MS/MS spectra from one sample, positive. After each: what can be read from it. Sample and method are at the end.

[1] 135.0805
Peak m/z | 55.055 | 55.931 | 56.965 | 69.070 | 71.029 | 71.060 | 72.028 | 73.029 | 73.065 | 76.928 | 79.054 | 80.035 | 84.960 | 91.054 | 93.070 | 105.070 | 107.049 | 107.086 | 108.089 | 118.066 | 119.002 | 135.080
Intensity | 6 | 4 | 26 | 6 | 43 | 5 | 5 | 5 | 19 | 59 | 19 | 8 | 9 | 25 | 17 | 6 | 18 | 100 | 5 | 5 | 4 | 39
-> The ion is C9H11O+. A better scan would help confirm this. tR 137 s.
Peak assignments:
- 135.080 = precursor
- 107.086 = C8H11+
- 107.049 = C7H7O+
- 105.070 = C8H9+
- 93.070 = C7H9+
- 91.054 = C7H7+
- 79.054 = C6H7+
- 69.070 = C5H9+
- 55.055 = C4H7+

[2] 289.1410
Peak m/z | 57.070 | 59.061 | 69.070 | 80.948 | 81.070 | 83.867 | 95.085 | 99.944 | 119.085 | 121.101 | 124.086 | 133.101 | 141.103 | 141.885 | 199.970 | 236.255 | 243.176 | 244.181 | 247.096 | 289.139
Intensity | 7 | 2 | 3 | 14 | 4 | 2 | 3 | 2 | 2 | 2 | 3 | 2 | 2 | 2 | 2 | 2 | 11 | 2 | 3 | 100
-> By mass alone: 141.103 C7H13N2O+, 133.101 C10H13+, 124.086 C6H10N3+, 121.101 C9H13+, 95.085 C7H11+, 81.070 C6H9+, 69.070 C5H9+, 59.061 C2H7N2+, 57.070 C4H9+. tR 247 s.

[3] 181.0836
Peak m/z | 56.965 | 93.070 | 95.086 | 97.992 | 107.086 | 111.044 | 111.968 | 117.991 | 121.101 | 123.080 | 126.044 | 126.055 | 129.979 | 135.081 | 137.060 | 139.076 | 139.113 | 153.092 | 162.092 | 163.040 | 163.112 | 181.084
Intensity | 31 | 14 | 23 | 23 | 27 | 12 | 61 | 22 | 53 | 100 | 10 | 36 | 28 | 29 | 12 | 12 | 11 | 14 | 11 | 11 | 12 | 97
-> Ion formula probably C8H14NaO3+. This spectrum alone may not be enough to confirm it. tR 122 s.

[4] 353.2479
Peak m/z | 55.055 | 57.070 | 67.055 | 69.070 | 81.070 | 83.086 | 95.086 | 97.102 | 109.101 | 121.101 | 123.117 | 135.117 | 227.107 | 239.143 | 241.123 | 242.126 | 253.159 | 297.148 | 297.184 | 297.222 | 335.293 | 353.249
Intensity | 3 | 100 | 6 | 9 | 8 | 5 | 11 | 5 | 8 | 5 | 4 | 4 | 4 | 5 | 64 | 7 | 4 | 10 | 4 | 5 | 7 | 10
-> Likely formula C24H32O2 ([M+H]+, ion C24H33O2+). tR 319 s.
Peak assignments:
- 353.249 = precursor
- 297.222 = C21H29O+
- 297.184 = C20H25O2+
- 241.123 = C16H17O2+
- 239.143 = C17H19O+
- 227.107 = C15H15O2+
- 121.101 = C9H13+
- 109.101 = C8H13+
- 97.102 = C7H13+
- 95.086 = C7H11+
- 83.086 = C6H11+
- 81.070 = C6H9+
- 69.070 = C5H9+
- 67.055 = C5H7+
- 57.070 = C4H9+

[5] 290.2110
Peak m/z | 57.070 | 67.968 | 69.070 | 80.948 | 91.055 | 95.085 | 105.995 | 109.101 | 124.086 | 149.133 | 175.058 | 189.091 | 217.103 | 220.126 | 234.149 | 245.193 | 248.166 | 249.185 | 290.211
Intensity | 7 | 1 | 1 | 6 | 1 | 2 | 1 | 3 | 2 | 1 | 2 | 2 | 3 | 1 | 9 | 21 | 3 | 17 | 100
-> Ion formula probably C18H28NO2+. Another ion of the same compound would help confirm this. tR 260 s.
Peak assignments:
- 290.211 = precursor
- 249.185 = C16H25O2+
- 248.166 = C15H22NO2+
- 234.149 = C14H20NO2+
- 189.091 = C12H13O2+
- 149.133 = C11H17+
- 109.101 = C8H13+
- 95.085 = C7H11+
- 91.055 = C7H7+
- 69.070 = C5H9+
- 57.070 = C4H9+

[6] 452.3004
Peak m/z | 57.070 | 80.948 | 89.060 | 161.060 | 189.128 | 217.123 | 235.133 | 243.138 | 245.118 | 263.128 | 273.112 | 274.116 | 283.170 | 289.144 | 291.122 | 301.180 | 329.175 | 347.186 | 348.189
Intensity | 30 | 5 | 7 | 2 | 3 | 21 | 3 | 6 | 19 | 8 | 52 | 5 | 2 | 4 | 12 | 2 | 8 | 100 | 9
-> Likely formula C25H38O6 ([M+NH4]+, ion C25H42NO6+). Much of the strong signal is not assigned to this ion. tR 294 s.

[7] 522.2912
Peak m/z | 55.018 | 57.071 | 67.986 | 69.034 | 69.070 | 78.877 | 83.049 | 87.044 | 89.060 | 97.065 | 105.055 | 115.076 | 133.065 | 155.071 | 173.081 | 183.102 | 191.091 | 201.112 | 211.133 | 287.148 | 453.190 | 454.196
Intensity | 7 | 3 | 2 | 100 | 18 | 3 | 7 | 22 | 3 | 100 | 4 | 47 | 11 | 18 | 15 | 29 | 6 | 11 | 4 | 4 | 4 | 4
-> Likely formula C24H40O11 ([M+NH4]+, ion C24H44NO11+). A better scan would help confirm this. tR 229 s.
Peak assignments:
- 287.148 = C14H23O6+
- 211.133 = C12H19O3+
- 201.112 = C10H17O4+
- 191.091 = C8H15O5+
- 183.102 = C10H15O3+
- 173.081 = C8H13O4+
- 155.071 = C8H11O3+
- 133.065 = C9H9O+
- 115.076 = C6H11O2+
- 105.055 = C4H9O3+
- 97.065 = C6H9O+
- 87.044 = C4H7O2+
- 83.049 = C5H7O+
- 69.070 = C5H9+
- 69.034 = C4H5O+
- 55.018 = C3H3O+

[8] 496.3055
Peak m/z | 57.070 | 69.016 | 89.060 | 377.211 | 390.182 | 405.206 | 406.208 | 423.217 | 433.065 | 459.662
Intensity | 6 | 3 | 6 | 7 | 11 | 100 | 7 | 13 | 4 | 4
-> By mass alone: 89.060 C4H9O2+, 57.070 C4H9+. tR 349 s.

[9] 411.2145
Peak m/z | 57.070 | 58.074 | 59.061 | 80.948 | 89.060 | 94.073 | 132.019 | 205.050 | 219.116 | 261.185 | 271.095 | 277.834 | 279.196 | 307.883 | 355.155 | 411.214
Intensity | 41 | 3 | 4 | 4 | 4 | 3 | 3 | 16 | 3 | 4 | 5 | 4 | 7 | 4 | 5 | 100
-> Ion formula probably C23H32NaO5+. Another ion of the same compound would help confirm this. tR 295 s.
Peak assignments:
- 411.214 = precursor
- 279.196 = C17H27O3+
- 271.095 = C14H16NaO4+
- 261.185 = C17H25O2+
- 219.116 = C17H15+
- 205.050 = C11H9O4+
- 57.070 = C4H9+

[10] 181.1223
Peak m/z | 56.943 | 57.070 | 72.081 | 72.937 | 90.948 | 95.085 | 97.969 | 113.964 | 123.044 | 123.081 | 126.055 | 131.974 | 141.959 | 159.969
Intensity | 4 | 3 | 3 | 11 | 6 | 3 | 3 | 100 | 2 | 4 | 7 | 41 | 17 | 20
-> Ion formula probably C11H17O2+. May be an in-source fragment. Much of the strong signal is not assigned to this ion. tR 94 s.

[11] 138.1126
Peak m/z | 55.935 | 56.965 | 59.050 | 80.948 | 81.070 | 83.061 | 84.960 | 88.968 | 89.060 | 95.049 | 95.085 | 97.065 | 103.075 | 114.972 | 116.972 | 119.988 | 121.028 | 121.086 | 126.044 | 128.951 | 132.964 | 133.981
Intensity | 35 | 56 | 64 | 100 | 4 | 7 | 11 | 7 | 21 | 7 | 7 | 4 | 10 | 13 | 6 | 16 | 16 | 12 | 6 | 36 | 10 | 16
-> Ion formula probably C5H16NO3+. Another ion of the same compound would help confirm this. Much of the strong signal is not assigned to this ion. tR 28 s.

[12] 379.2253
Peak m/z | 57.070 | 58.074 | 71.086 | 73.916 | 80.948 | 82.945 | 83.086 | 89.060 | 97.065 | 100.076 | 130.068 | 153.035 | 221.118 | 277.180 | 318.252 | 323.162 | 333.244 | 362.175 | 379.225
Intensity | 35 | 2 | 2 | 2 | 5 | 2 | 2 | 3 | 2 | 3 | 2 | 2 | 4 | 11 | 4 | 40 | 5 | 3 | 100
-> Ion formula probably C23H32NaO3+. Another ion of the same compound would help confirm this. tR 302 s.
Peak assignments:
- 379.225 = precursor
- 323.162 = C19H24NaO3+
- 277.180 = C17H25O3+
- 221.118 = C13H17O3+
- 97.065 = C6H9O+
- 83.086 = C6H11+
- 71.086 = C5H11+
- 57.070 = C4H9+

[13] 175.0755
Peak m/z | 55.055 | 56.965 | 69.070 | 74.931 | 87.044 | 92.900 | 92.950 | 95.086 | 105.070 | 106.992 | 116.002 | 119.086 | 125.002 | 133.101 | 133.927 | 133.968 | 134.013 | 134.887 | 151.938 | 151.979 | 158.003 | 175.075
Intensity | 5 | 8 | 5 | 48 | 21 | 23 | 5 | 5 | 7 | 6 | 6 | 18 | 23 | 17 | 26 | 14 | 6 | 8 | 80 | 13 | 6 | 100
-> The ion is C11H11O2+. May be an in-source fragment. Much of the strong signal is not assigned to this ion. tR 177 s.

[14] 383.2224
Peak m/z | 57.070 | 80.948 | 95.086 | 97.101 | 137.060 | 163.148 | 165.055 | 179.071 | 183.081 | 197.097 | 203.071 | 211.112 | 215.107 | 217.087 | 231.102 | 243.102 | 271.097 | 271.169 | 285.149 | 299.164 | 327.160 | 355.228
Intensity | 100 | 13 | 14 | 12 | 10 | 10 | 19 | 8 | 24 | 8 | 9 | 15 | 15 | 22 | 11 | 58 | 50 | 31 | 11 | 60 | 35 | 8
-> Ion formula probably C24H31O4+. tR 280 s.
Peak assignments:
- 355.228 = C23H31O3+
- 327.160 = C20H23O4+
- 299.164 = C19H23O3+
- 285.149 = C18H21O3+
- 271.169 = C18H23O2+
- 271.097 = C16H15O4+
- 243.102 = C15H15O3+
- 231.102 = C14H15O3+
- 217.087 = C13H13O3+
- 215.107 = C14H15O2+
- 211.112 = C15H15O+
- 203.071 = C12H11O3+
- 197.097 = C14H13O+
- 183.081 = C13H11O+
- 179.071 = C10H11O3+
- 165.055 = C9H9O3+
- 163.148 = C12H19+
- 137.060 = C8H9O2+
- 97.101 = C7H13+
- 95.086 = C7H11+
- 57.070 = C4H9+

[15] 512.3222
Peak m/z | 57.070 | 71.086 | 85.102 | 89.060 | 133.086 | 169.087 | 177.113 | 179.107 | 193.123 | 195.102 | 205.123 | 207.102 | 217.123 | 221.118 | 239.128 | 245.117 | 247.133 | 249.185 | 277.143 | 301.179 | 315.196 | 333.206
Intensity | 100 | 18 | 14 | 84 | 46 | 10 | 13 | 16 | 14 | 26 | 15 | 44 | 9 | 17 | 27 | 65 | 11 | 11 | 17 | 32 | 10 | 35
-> Likely formula C27H42O8 ([M+NH4]+, ion C27H46NO8+). A better scan would help confirm this. tR 293 s.
Peak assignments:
- 333.206 = C20H29O4+
- 277.143 = C16H21O4+
- 249.185 = C16H25O2+
- 247.133 = C15H19O3+
- 245.117 = C15H17O3+
- 239.128 = C13H19O4+
- 221.118 = C13H17O3+
- 217.123 = C14H17O2+
- 207.102 = C12H15O3+
- 205.123 = C13H17O2+
- 195.102 = C11H15O3+
- 193.123 = C12H17O2+
- 179.107 = C11H15O2+
- 169.087 = C9H13O3+
- 85.102 = C6H13+
- 71.086 = C5H11+
- 57.070 = C4H9+

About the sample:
Source given for the study: environmental samples
MS platform: Q Exactive
Preparation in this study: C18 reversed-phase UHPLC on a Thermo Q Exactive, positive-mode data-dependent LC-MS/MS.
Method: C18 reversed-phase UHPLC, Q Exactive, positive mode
Project: EMP 500 Metabolomics
MassIVE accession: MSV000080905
